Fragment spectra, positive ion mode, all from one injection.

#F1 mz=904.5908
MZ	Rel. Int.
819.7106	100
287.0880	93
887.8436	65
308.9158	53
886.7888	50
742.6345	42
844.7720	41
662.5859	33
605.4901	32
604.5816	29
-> Tentative composition C47H87NO13P+. Observed at 48.7 min.

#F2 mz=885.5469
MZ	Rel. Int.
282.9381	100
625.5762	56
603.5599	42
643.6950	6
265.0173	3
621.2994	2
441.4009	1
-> Tentative composition C45H83NaO13P+. A better scan would help confirm this. Observed at 49.4 min.

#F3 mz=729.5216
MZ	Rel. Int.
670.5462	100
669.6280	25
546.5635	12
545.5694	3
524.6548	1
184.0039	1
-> Tentative composition C38H76NNaO8P+. What was isolated is the M+1 isotope of that ion. Observed at 51.4 min.

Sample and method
Sample origin: Homo sapiens
MS platform: LTQ Orbitrap Velos
Sample metadata: treatment: MERS-CoV delta4b mutant infection; time: 3 hours; method: lipidomics, positive mode; material: Calu-3 2B4 cells
Project: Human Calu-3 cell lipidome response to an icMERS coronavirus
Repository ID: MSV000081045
